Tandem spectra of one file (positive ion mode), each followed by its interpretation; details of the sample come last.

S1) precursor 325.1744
strong (>30%): 136.0740 [C8H10NO+] 164.0705 [C9H10NO2+]
medium (5-30%): 137.0496 137.0830 164.0200 182.0825 [C9H12NO3+] 215.0256 228.1039 233.0390
weak (<5%): 105.0687 [C8H9+] 136.0407 136.1094 138.0898 [C8H12NO+] 153.0462 165.0589 165.0783 184.0721 211.1582 213.1008 243.1038 293.1269
Identity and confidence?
Best ion formula, uncertain: C16H25N2O5+. This spectrum alone may not be enough to confirm it. It comes off at 3.1 min.

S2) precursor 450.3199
strong (>30%): 147.1163 [C11H15+] 158.0812 [C7H12NO3+] 161.1337 211.1508 213.1650 [C16H21+] 215.1795 [C16H23+] 229.1578 [C16H21O+] 321.2556 [C24H33+] 339.2669 [C24H35O+] 414.3002 [C26H40NO3+ (2 H2O lost)] 415.3026
medium (5-30%): 133.1001 [C10H13+] 135.1168 [C10H15+] 149.1324 [C11H17+] 159.1165 [C12H15+] 175.1479 [C13H19+] 177.1275 [C12H17O+] 201.1626 [C15H21+] 225.1620 [C17H21+] 229.1957 [C17H25+] 257.1906 [C18H25O+] 340.2712
What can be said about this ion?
[M+H]+ of C26H43NO5, probably Glycoursodeoxycholic acid, CC(CCC(=O)NCC(=O)O)C1CCC2C3C(O)CC4CC(O)CCC4(C)C3CCC12C. Class: Steroids and steroid derivatives. It comes off at 5.1 min.
Ranked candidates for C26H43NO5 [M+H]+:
- Glycoursodeoxycholic acid, CC(CCC(=O)NCC(=O)O)C1CCC2C3C(O)CC4CC(O)CCC4(C)C3CCC12C, p=82%
- glycodeoxycholic acid, CC(CCC(=O)NCC(=O)O)C1CCC2C3CCC4CC(O)CCC4(C)C3CC(O)C12C, p=3%
- other, p=15%

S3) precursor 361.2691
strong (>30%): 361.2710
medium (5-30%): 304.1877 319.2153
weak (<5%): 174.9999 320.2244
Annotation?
Best ion formula, uncertain: C23H37O3+. This scan alone may not settle the call. It comes off at 7.7 min.

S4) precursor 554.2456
strong (>30%): 554.2462 [precursor]
medium (5-30%): 518.2243 [C29H32N3O6+ (2 H2O lost)] 536.2303
weak (<5%): 104.1058 [C5H14NO+] 109.0992 [C8H13+] 163.9831 [C3H2NO7+] 184.0694 [C7H10N3O3+] 376.2413 420.2454 447.1244 500.2068 501.2280 516.3138 519.2021 519.2365 520.2225 536.1545 537.1647 537.2400 538.2224 552.1979 552.2525
What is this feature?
Best ion formula, uncertain: C29H36N3O8+. This scan alone may not settle the call. It comes off at 4.1 min.

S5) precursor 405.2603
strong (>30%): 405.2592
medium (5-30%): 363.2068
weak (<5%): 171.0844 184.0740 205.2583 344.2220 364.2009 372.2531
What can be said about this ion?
Best ion formula, uncertain: C24H37O5+. This ion alone may not settle the call. It comes off at 7.0 min.

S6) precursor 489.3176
strong (>30%): 427.3153 [C26H44NaO3+ (CH2O3 lost)] 471.3072 [C27H44NaO5+ (H2O lost)] 489.3178 [precursor]
medium (5-30%): 413.2793 428.2773 428.3228 443.3116 [C26H44NaO4+ (CH2O2 lost)] 445.3260 [C26H46NaO4+ (CO2 lost)] 471.1861 472.3050 473.3088
weak (<5%): 137.0488 184.0653 415.3246 429.3210 443.2417 444.3226 446.3148 446.3520 462.2695 471.1472 472.2381
What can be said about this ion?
C27H46NaO6+; most likely C27H46O6 as [M+Na]+. No structure assigned. It comes off at 5.2 min.
Ranked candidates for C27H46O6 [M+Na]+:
- CC(CCC(O)C(C)C(=O)O)C1CCC2C3C(O)CC4CC(O)CCC4(C)C3CC(O)C12C, p=7%
- CC(CCCC(C)(O)C(=O)O)C1CCC2C3C(O)CC4CC(O)CCC4(C)C3CC(O)C12C, p=5%
- other, p=88%

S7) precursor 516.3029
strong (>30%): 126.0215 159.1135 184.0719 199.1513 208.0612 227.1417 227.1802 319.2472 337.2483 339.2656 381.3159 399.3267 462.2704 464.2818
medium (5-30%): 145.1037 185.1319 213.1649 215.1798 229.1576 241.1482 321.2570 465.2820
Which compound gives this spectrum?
Mass differences fit 3 H2O to 462.2704. It comes off at 4.9 min.

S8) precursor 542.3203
strong (>30%): 146.9819 184.0717 337.2728 483.2485 [C23H41NaO7P+ (C3H9N lost)]
medium (5-30%): 95.0828 104.1095 109.1006 [C8H13+] 124.9998 133.1004 [C10H13+] 164.9962 175.1465 338.2780 359.2534 484.2448 [C22H40NNaO7P+ (C4H10 lost)] 542.3264
weak (<5%): 105.0735 107.0872 119.0858 [C9H11+] 147.9832 163.1514 359.2114 481.2238
What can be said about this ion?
C26H50NNaO7P+; most likely C26H50NO7P as [M+Na]+. No structure assigned. Class: Glycerophospholipids. It comes off at 5.7 min.

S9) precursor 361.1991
strong (>30%): 147.0813 [C10H11O+] 171.0813 [C12H11O+] 173.0947 [C12H13O+] 267.1722 [C19H23O+ (C2H6O4 lost)] 297.1828 [C20H25O2+ (CH2O2 + H2O lost)]
medium (5-30%): 121.0654 [C8H9O+] 147.1166 [C11H15+] 159.0833 189.1268 [C13H17O+] 197.0941 [C14H13O+] 199.1149 209.1290 211.1102 [C15H15O+] 221.0975 223.1133 225.1280 [C16H17O+] 249.1244 [C18H17O+] 251.1778 [C19H23+] 263.1407 [C19H19O+ (C2H10O4 lost)] 265.1492 268.1748 315.1938 [C20H27O3+ (CH2O2 lost)]
What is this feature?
Tentatively prednisolone, CC12C=CC(=O)C=C1CCC1C2C(O)CC2(C)C1CCC2(O)C(=O)CO (C21H28O5, [M+H]+). It comes off at 3.8 min.
Ranked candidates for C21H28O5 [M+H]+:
- prednisolone, CC12C=CC(=O)C=C1CCC1C2C(O)CC2(C)C1CCC2(O)C(=O)CO, p=63%
- CC12C=CC(=O)C=C1C(O)CC1C2CCC2(C)C1CCC2(O)C(=O)CO, p=11%
- CC12C=CC(=O)C=C1CC(O)C1C2CCC2(C)C1CCC2(O)C(=O)CO, p=9%
- other, p=17%

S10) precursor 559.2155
strong (>30%): 383.1818 [C21H28NaO5+] 401.1894 [C21H30NaO6+] 559.2167 [precursor]
medium (5-30%): 147.0833 171.1172 [C13H15+] 199.0193 271.2016 [C17H28NaO+] 279.1716 325.1848 [C14H29O8+] 326.1891 343.1898 384.1833 385.1853 402.1746 405.1575 424.1874
weak (<5%): 181.0086 217.0331 267.1788 [C12H27O6+] 331.2236 399.1526 479.1874
Best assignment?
Best ion formula, uncertain: C27H36NaO11+. It comes off at 3.7 min.

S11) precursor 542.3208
strong (>30%): 146.9809 [C2H5NaO4P+] 184.0740 483.2417 [C23H41NaO7P+ (C3H9N lost)]
medium (5-30%): 104.1089 125.0011 337.2787 484.2553 485.2531 542.3189 [precursor]
weak (<5%): 104.0912 105.1128 111.0770 123.1153 147.1160 148.0063 184.0177 258.1077 263.2350 338.2508 338.2814 440.2165 485.1853
What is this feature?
Best ion formula, uncertain: C26H50NNaO7P+. It comes off at 5.7 min.

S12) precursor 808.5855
strong (>30%): 146.9806 184.0721 [C5H15NO4P+] 625.5167 749.5137 [C43H74O8P+ (C3H9N lost)] 808.5775 [precursor]
medium (5-30%): 465.2401 [C25H38O6P+] 603.5350 [C39H71O4+] 604.5352 [C35H75NO4P+] 605.5513 [C39H73O4+] 626.4564 626.5180 750.5129
weak (<5%): 97.0993 [C7H13+] 109.0991 [C8H13+] 123.1176 279.1984 325.2181 625.3940 627.5123 747.4967 749.3710 751.4853
What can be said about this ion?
Composition C46H83NO8P+; not identified further. This scan alone may not settle the call. It comes off at 7.3 min.

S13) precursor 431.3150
strong (>30%): 137.0475 227.1796 [C17H23+] 413.3047 [C27H41O3+ (H2O lost)]
medium (5-30%): 107.0876 145.1002 [C11H13+] 157.1024 159.1121 171.1181 [C13H15+] 173.1345 185.1340 199.1453 [C15H19+] 201.1643 [C15H21+] 213.1654 215.1758 239.1730 241.1949 [C18H25+] 253.1900 254.1987 255.2077 [C19H27+] 305.2095 [C19H29O3+] 367.2935 414.2917
Best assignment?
Composition C27H43O4+; not identified further. This scan alone may not settle the call. It comes off at 5.2 min.

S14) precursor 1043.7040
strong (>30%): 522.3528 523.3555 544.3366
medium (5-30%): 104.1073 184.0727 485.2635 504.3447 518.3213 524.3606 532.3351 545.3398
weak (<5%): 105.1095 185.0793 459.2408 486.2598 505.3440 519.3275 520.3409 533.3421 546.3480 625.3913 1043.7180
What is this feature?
Composition C52H105N2O14P2+; not identified further. Some main peaks are unassigned, so the spectrum may be mixed. It comes off at 6.1 min.

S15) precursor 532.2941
strong (>30%): 148.0023 227.1439 253.1895 335.2339 [C24H31O+] 336.2395 353.2459 411.2534 [C23H39O4S+] 460.2470 478.2620 [C26H40NO5S+ (3 H2O lost)]
medium (5-30%): 126.0230 [C2H8NO3S+] 159.1157 [C12H15+] 197.1254 199.1501 [C12H23S+] 213.1603 225.1620 [C17H21+] 253.1559 [C18H21O+] 255.2120 293.2253 317.2148 [C17H33O3S+] 461.2495 479.2610 [C23H43O8S+ (C3H3N lost)] 496.2726 [C26H42NO6S+ (2 H2O lost)]
Best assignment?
Best ion formula, uncertain: C26H46NO8S+. It comes off at 4.0 min.

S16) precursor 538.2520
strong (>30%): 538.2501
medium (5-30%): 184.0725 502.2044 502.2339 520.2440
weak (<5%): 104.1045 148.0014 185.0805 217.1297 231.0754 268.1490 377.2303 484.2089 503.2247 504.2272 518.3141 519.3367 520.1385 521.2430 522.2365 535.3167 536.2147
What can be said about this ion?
Mass differences fit H2O to 520.2440, 2 H2O to 502.2339. Formula candidates: C27H35F3N3O5+ (79% of fragment height). It comes off at 4.8 min.

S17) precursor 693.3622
strong (>30%): 147.0818 171.0800 [C12H11O+] 265.1575 [C19H21O+] 311.1619 [C20H23O3+] 329.1746 [C20H25O4+]
medium (5-30%): 121.0648 [C8H9O+] 148.0872 173.0982 174.1023 223.1084 [C16H15O+] 225.1231 266.1696 283.1673 [C19H23O2+] 293.1599 [C13H25O7+] 294.1708 312.1722 330.1750 331.1711 347.1585 462.2577 621.9863 622.0530
Which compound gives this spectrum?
Best ion formula, uncertain: C40H53O10+. This ion alone may not settle the call. It comes off at 4.1 min.

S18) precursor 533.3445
strong (>30%): 225.1107 533.3444 [precursor]
medium (5-30%): 102.0645 123.1146 135.0007 147.0271 200.9544 226.1126 237.1310 [C10H21O6+] 331.1015 331.2232 333.2499
weak (<5%): 190.9283 321.2061 [C19H29O4+]
What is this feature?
C29H50NaO7+; most likely C29H50O7 as [M+Na]+. No structure assigned. It comes off at 7.8 min.

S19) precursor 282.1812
strong (>30%): 222.1576 [C12H20N3O+ (C2H4O2 lost)] 250.1546 [C13H20N3O2+ (CH4O lost)]
medium (5-30%): 124.0531 126.0673 138.0662 [C6H8N3O+] 139.0731 140.0811 [C6H10N3O+] 152.1437 [C10H18N+] 165.0893 [C10H13O2+] 177.0912 [C11H13O2+] 180.1404 194.1127 208.1357 223.1572 251.1607
weak (<5%): 121.0997 152.0816 [C7H10N3O+] 178.0950 181.1392 194.1697 252.1659 282.1803 [precursor]
What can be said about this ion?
C14H24N3O3+; most likely C14H23N3O3 as [M+H]+. No structure assigned. It comes off at 3.9 min.

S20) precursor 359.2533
strong (>30%): 359.2535 [precursor]
medium (5-30%): 317.2063 [C18H30NaO3+ (C3H6 lost)] 318.2076
weak (<5%): 270.2769 317.1508 331.1399
What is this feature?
C21H36NaO3+; most likely C21H36O3 as [M+Na]+. No structure assigned. This scan alone may not settle the call. It comes off at 7.5 min.

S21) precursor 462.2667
strong (>30%): 126.0235 185.1344 [C11H21S+] 199.1474 [C15H19+] 208.0629 [C7H14NO4S+] 209.1341 [C13H21S+] 211.1481 [C16H19+] 213.1644 227.1441 227.1769 [C17H23+] 319.2396 [C24H31+] 337.2512 462.2665 [precursor]
medium (5-30%): 145.0994 [C11H13+] 157.1028 [C9H17S+] 159.1173 [C12H15+] 161.1306 [C12H17+] 173.1321 [C13H17+] 210.1321 [C12H20NS+] 225.1636 [C17H21+] 229.1619 [C13H25OS+] 241.1867 338.2502
Annotation?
Best ion formula, uncertain: C26H40NO4S+. It comes off at 4.2 min.

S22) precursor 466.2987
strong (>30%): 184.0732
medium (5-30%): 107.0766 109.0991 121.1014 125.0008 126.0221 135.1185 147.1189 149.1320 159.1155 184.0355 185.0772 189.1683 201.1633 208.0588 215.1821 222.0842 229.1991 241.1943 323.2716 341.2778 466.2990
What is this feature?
Small ions: 121.1014 C9H13+. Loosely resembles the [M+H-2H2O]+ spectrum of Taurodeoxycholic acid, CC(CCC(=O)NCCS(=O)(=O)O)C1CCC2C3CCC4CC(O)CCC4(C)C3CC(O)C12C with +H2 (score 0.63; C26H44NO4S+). It comes off at 5.3 min.

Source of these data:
Source given for the study: animalia
Acquired on: maXis
Preparation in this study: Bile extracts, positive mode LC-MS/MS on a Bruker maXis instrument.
Method: positive mode LC-MS/MS, maXis
Material: bile
Title: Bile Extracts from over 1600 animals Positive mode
Keywords: Bile Acids, Animals, Bile Salts
